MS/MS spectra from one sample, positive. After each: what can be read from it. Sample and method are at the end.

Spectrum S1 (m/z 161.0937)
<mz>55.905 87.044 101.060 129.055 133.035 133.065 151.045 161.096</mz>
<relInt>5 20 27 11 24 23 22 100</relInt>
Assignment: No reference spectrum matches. No formula scored well. Fragments with one fitting formula: 129.055 C6H9O3+, 101.060 C5H9O2+, 87.044 C4H7O2+. Retention 4.8 min.

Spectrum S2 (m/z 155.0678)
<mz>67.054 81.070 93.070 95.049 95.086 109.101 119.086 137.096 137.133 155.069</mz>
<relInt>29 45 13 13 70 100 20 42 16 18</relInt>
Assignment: Best ion formula, uncertain: C6H12NaO3+. Some main peaks are unassigned, so the spectrum may be mixed. Retention 4.8 min.

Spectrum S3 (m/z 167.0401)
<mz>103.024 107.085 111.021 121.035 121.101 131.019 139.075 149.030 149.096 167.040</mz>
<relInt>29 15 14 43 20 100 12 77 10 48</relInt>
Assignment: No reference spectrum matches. No formula scored well. Neutral losses: H2O to 149.030, 2 H2O to 131.019, CH2O2 to 121.035, CH2O2 + H2O to 103.024. Retention 5.0 min.

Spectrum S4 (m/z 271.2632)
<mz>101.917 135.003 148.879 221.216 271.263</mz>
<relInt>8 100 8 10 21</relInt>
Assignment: Best ion formula, uncertain: C17H35O2+. Retention 5.0 min.

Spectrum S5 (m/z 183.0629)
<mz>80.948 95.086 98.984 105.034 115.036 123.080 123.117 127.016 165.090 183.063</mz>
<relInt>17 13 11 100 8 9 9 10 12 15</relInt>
<label>"" "" "" "C7H5O+ loss of H7NaO3" "C3H8NaO3+ loss of C4H4O" "" "" "" "" "C7H12NaO4+ precursor"</label>
Assignment: Best ion formula, uncertain: C7H12NaO4+. Estimated probability 0.73. Retention 5.3 min.
Possible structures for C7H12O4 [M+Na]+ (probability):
3,3-Dimethylglutaric acid, CC(C)(CC(=O)O)CC(=O)O: 0.08
2,2-dimethylglutaric acid, CC(C)(CCC(=O)O)C(=O)O: 0.06
not listed: 0.86

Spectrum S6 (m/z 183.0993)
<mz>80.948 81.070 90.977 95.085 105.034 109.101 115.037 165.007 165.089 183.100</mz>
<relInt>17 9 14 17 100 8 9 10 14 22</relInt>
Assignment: Best ion formula, uncertain: C8H16NaO3+. Retention 5.3 min.

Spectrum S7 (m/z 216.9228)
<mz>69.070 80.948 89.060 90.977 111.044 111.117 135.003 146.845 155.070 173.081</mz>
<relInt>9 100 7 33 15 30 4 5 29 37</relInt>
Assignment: Probably not a sample metabolite as such: salt cluster ion, C2H2O4ClNa4+. Estimated probability 0.97. Retention 5.3 min.

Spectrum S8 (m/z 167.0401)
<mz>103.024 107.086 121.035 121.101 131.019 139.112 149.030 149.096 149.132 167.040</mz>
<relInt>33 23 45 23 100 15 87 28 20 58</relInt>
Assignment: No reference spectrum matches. No formula scored well. Neutral losses: H2O to 149.030, 2 H2O to 131.019, CH2O2 to 121.035, CH2O2 + H2O to 103.024. Retention 5.3 min.

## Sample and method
Method: laboratory 24
Run type: blank
Dataset: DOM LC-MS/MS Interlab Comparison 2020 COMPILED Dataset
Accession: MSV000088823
